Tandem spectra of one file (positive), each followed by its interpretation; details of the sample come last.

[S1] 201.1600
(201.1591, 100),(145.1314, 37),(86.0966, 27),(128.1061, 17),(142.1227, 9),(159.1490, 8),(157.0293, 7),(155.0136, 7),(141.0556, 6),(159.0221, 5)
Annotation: Ion C10H21N2O2+, likely [M+H]+ of C10H20N2O2; structure open. Retention 1.3 min.

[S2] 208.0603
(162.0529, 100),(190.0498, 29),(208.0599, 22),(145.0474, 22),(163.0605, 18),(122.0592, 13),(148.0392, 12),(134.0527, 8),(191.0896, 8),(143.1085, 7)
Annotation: Ion formula C10H10NO4+; adduct and structure open. A better scan would help confirm this. Retention 1.4 min.

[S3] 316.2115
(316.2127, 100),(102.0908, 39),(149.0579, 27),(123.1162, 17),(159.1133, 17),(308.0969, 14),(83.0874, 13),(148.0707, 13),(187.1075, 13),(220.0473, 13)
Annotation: Ion formula C16H30NO5+; adduct and structure open. A better scan would help confirm this. Some main peaks are unassigned, so the spectrum may be mixed. Retention 2.1 min.

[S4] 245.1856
(86.0966, 100) (C5H12N+),(245.1855, 68) (precursor),(87.0998, 22),(129.0965, 19),(195.0713, 12),(130.0746, 10),(139.0696, 10),(147.1125, 10) (C6H15N2O2+ (loss of C6H10O)),(84.0796, 9) (C5H10N+),(91.0531, 9) (C7H7+)
Annotation: Ion C12H25N2O3+, likely [M+H]+ of C12H24N2O3; structure open. Class: Carboxylic acids and derivatives. (p = 0.88). Retention 1.6 min.
Chance of each structure for C12H24N2O3 [M+H]+: Leucylleucine, CC(C)CC(N)C(=O)NC(CC(C)C)C(=O)O (0.13); H-Leu-Ile-OH, CCC(C)C(NC(=O)C(N)CC(C)C)C(=O)O (0.04); not listed (0.83)

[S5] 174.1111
(156.1010, 100) (C8H14NO2+ (loss of H2O)),(174.1118, 22) (precursor),(157.1038, 10)
Annotation: Ion C8H16NO3+, likely [M+H]+ of C8H15NO3; structure open. (p = 0.87). Retention 1.1 min.

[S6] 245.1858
(86.0961, 100) (C5H12N+),(245.1869, 87) (precursor),(199.1815, 19) (C11H23N2O+ (loss of CH2O2)),(132.1000, 8),(212.1192, 8),(134.1165, 7) (C6H16NO2+),(182.0046, 6),(156.0777, 6),(162.9938, 6),(215.1471, 6)
Annotation: Ion C12H25N2O3+, likely [M+H]+ of C12H24N2O3; structure open. Class: Carboxylic acids and derivatives. A better scan would help confirm this. (p = 0.85). Retention 2.1 min.
Chance of each structure for C12H24N2O3 [M+H]+: Leucylleucine, CC(C)CC(N)C(=O)NC(CC(C)C)C(=O)O (0.30); H-Leu-Ile-OH, CCC(C)C(NC(=O)C(N)CC(C)C)C(=O)O (0.11); H-Ile-Leu-OH, CCC(C)C(N)C(=O)NC(CC(C)C)C(=O)O (0.06); not listed (0.53)

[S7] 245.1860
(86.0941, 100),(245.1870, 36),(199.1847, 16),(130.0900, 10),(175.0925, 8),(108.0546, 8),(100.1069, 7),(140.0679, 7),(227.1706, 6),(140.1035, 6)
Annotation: Ion formula C12H25N2O3+; adduct and structure open. Some main peaks are unassigned, so the spectrum may be mixed. Retention 2.2 min.

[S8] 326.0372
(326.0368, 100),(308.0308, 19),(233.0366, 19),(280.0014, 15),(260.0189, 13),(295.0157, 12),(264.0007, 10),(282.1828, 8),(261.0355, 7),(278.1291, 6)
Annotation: Tentative composition C11H12N5O3S2+. Retention 1.4 min.

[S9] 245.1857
(86.0971, 100) (C5H12N+),(245.1817, 24),(132.1021, 13) (C6H14NO2+),(199.1839, 10),(116.9855, 8),(87.1013, 8),(98.0032, 7),(140.0687, 7),(200.1778, 5),(154.9240, 5)
Annotation: Ion C12H25N2O3+, likely [M+H]+ of C12H24N2O3; structure open. Class: Carboxylic acids and derivatives. A better scan would help confirm this. (p = 0.85). Retention 2.0 min.
Chance of each structure for C12H24N2O3 [M+H]+: Leucylleucine, CC(C)CC(N)C(=O)NC(CC(C)C)C(=O)O (0.30); H-Leu-Ile-OH, CCC(C)C(NC(=O)C(N)CC(C)C)C(=O)O (0.11); H-Ile-Leu-OH, CCC(C)C(N)C(=O)NC(CC(C)C)C(=O)O (0.06); not listed (0.53)

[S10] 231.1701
(231.1689, 100) (precursor),(86.0963, 71) (C5H12N+),(185.0887, 12),(207.0511, 11),(215.0927, 10),(183.0982, 10),(187.1020, 10),(214.9993, 9),(186.1582, 7),(142.0671, 7)
Annotation: Ion C11H23N2O3+, likely [M+H]+ of C11H22N2O3; structure open. Class: Carboxylic acids and derivatives. (p = 0.78). Retention 0.7 min.

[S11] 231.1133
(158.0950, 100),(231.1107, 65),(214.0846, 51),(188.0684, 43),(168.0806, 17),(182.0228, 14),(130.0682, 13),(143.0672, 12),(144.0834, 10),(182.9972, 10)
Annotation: Ion formula C13H15N2O2+; adduct and structure open. A better scan would help confirm this. Retention 1.7 min.

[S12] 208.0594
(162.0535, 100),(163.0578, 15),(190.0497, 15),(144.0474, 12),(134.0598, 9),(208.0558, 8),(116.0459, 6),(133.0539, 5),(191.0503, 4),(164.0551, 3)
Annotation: Ion formula C10H10NO4+; adduct and structure open. A better scan would help confirm this. Retention 1.5 min.

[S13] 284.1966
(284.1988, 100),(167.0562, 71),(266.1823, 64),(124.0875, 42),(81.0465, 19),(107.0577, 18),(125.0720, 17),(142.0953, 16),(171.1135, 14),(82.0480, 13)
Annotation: Tentative composition C14H26N3O3+. Retention 0.8 min.

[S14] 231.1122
(158.0966, 100) (C11H12N+ (loss of C2H3NO2)),(214.0852, 78) (C13H12NO2+ (loss of NH3)),(231.1122, 42) (precursor),(188.0694, 30) (C11H10NO2+ (loss of C2H5N)),(143.0712, 20),(159.0985, 15),(130.0622, 12),(168.0805, 8) (C12H10N+ (loss of CH5NO2)),(156.0832, 7),(215.0916, 6)
Annotation: [M+H]+ of C13H14N2O2, probably Tetrahydroharman-3-carboxylic acid, CC1NC(C(=O)O)Cc2c1[nH]c1ccccc21. Class: Harmala alkaloids. A better scan would help confirm this. (p = 0.80). Retention 1.7 min.
Chance of each structure for C13H14N2O2 [M+H]+: Tetrahydroharman-3-carboxylic acid, CC1NC(C(=O)O)Cc2c1[nH]c1ccccc21 (0.80); not listed (0.20)

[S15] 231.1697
(231.1699, 100) (precursor),(86.0964, 43) (C5H12N+),(185.1640, 27) (C10H21N2O+ (loss of CH2O2)),(132.1028, 15) (C6H14NO2+ (loss of C5H9NO)),(135.0099, 8),(97.0077, 7),(213.1669, 7),(167.0986, 7),(217.0040, 6),(84.0799, 5) (C5H10N+)
Annotation: Ion C11H23N2O3+, likely [M+H]+ of C11H22N2O3; structure open. Class: Carboxylic acids and derivatives. (p = 0.86). Retention 0.8 min.

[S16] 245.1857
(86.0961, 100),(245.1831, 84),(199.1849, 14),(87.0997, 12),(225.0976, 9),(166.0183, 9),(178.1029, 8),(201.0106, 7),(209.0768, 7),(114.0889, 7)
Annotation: Low-mass fragments fit 86.0961 C5H12N+. Commonly read as 86.0961 (leucine or isoleucine immonium), though other structures fit. No formula scored well. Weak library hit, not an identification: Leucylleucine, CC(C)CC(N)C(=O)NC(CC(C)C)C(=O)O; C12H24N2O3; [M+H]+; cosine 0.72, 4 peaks. Retention 2.1 min.

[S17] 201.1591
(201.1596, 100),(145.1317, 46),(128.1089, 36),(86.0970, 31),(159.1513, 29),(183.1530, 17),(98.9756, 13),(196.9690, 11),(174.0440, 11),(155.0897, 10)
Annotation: Ion C10H21N2O2+, likely [M+H]+ of C10H20N2O2; structure open. Some main peaks are unassigned, so the spectrum may be mixed. Retention 1.3 min.

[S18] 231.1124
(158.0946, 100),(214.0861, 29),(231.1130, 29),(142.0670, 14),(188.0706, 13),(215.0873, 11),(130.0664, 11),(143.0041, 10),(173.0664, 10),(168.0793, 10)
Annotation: Ion formula C13H15N2O2+; adduct and structure open. A better scan would help confirm this. Some main peaks are unassigned, so the spectrum may be mixed. Retention 2.2 min.

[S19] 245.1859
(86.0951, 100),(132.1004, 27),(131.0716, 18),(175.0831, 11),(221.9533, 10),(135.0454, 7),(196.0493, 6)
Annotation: Ion formula C12H25N2O3+; adduct and structure open. A better scan would help confirm this. Retention 2.0 min.

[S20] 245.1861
(86.0955, 100) (C5H12N+),(245.1852, 83) (precursor),(129.1003, 11),(130.0646, 10) (C9H8N+),(228.1662, 10),(163.0040, 8),(102.0812, 8),(199.1949, 8),(241.9207, 8),(123.0819, 7)
Annotation: Ion C12H25N2O3+, likely [M+H]+ of C12H24N2O3; structure open. Class: Carboxylic acids and derivatives. (p = 0.83). Retention 1.6 min.

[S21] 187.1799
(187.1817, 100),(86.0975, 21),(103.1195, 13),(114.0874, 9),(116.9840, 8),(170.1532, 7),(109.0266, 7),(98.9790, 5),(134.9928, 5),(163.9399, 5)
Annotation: Ion C10H23N2O+, likely [M+H]+ of C10H22N2O; structure open. Retention 1.0 min.

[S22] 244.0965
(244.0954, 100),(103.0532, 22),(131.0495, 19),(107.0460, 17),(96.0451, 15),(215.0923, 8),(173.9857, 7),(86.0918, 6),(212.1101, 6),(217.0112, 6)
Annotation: Tentative composition C14H14NO3+. Retention 2.2 min.

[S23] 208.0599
(162.0545, 100) (C9H8NO2+ (loss of CH2O2)),(190.0483, 21),(208.0599, 20) (precursor),(163.0552, 12),(144.0460, 8),(116.0498, 7) (C8H6N+ (loss of C2H4O4)),(134.0587, 5),(84.9582, 2),(86.0917, 2),(179.1302, 2)
Annotation: Ion C10H10NO4+, likely [M+H]+ of C10H9NO4; structure open. A better scan would help confirm this. (p = 0.91). Retention 1.5 min.

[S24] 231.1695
(86.0967, 100) (C5H12N+),(231.1703, 68) (precursor),(185.1643, 14) (C10H21N2O+ (loss of CH2O2)),(132.1020, 14) (C6H14NO2+ (loss of C5H9NO)),(118.0891, 6),(87.1054, 4),(119.0895, 3),(186.1611, 3),(192.0149, 3),(130.0507, 3)
Annotation: Ion C11H23N2O3+, likely [M+H]+ of C11H22N2O3; structure open. Class: Carboxylic acids and derivatives. A better scan would help confirm this. (p = 0.92). Retention 0.9 min.

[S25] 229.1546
(116.0696, 100) (C5H10NO2+),(229.1548, 44) (precursor),(86.0944, 21),(216.0461, 10),(140.0886, 10),(124.1048, 9),(74.9532, 8),(109.1044, 8),(174.0936, 8),(207.0820, 8)
Annotation: Ion C11H21N2O3+, likely [M+H]+ of C11H20N2O3; structure open. Class: Carboxylic acids and derivatives. A better scan would help confirm this. (p = 0.92). Retention 1.0 min.

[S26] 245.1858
(86.0964, 100) (C5H12N+),(245.1862, 71) (precursor),(129.1035, 14),(214.0866, 10),(199.1772, 10),(186.0623, 9),(139.0558, 8),(195.0510, 6),(147.1020, 6) (C7H15O3+ (loss of C5H10N2)),(188.0851, 6)
Annotation: Ion C12H25N2O3+, likely [M+H]+ of C12H24N2O3; structure open. Class: Carboxylic acids and derivatives. (p = 0.90). Retention 1.6 min.
Chance of each structure for C12H24N2O3 [M+H]+: H-Leu-Ile-OH, CCC(C)C(NC(=O)C(N)CC(C)C)C(=O)O (0.08); Leucylleucine, CC(C)CC(N)C(=O)NC(CC(C)C)C(=O)O (0.07); H-Ile-Leu-OH, CCC(C)C(N)C(=O)NC(CC(C)C)C(=O)O (0.03); not listed (0.82)

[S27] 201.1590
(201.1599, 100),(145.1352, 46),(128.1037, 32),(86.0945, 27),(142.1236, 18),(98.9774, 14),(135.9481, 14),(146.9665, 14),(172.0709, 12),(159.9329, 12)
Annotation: Ion C10H21N2O2+, likely [M+H]+ of C10H20N2O2; structure open. Some main peaks are unassigned, so the spectrum may be mixed. Retention 1.3 min.

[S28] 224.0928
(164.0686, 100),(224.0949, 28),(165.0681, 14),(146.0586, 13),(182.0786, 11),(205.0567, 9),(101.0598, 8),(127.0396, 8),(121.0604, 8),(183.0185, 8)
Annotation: Ion formula C11H14NO4+; adduct and structure open. A better scan would help confirm this. Some main peaks are unassigned, so the spectrum may be mixed. Retention 2.2 min.

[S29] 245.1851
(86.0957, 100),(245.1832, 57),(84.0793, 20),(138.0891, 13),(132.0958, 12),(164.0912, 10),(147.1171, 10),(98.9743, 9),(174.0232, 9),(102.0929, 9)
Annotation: Low-mass fragments fit 86.0957 C5H12N+. Commonly read as 86.0957 (leucine or isoleucine immonium), though other structures fit. Candidate ion formulas, none certain: C12H25N2O3+, score 0.13. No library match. Retention 1.6 min.

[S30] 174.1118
(156.1010, 100) (C8H14NO2+ (loss of H2O)),(150.0142, 14),(157.1028, 10),(82.0658, 5) (C5H8N+ (loss of C3H8O3)),(151.0838, 5),(159.0355, 5),(98.0543, 4),(160.0749, 4),(122.0234, 3),(132.9559, 3)
Annotation: Ion formula C8H16NO3+; adduct and structure open. A better scan would help confirm this. (p = 0.90). Retention 1.1 min.

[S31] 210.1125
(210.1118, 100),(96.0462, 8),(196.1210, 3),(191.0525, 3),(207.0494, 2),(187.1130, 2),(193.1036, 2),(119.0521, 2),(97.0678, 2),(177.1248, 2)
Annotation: Ion C11H16NO3+, likely [M+H]+ of C11H15NO3; structure open. Retention 1.4 min.

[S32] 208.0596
(162.0545, 100) (C9H8NO2+ (loss of CH2O2)),(190.0493, 25) (C10H8NO3+ (loss of H2O)),(208.0615, 18) (precursor),(191.0661, 7),(192.0807, 5),(121.0293, 5) (C7H5O2+ (loss of C3H5NO2)),(174.9870, 5),(116.0393, 5),(116.0056, 5),(158.0439, 4) (C6H8NO4+ (loss of C4H2))
Annotation: Ion C10H10NO4+, likely [M+H]+ of C10H9NO4; structure open. A better scan would help confirm this. (p = 0.92). Retention 1.5 min.

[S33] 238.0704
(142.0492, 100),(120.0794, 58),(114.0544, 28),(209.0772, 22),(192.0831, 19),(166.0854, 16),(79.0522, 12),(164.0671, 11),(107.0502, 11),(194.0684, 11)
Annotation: Tentative composition C11H12NO5+. Retention 0.9 min.

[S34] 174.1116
(156.1022, 100) (C8H14NO2+ (loss of H2O)),(174.1109, 33) (precursor),(151.0450, 12),(106.9916, 10),(83.0862, 9) (C6H11+ (loss of C2H5NO3)),(122.0209, 9),(131.9274, 7),(95.0859, 6) (C7H11+ (loss of CH5NO3)),(138.0895, 6),(157.1038, 5)
Annotation: Ion C8H16NO3+, likely [M+H]+ of C8H15NO3; structure open. (p = 0.70). Retention 1.1 min.
Chance of each structure for C8H15NO3 [M+H]+: swainsonine, OC1CN2CCCC(O)C2C1O (0.33); not listed (0.67)
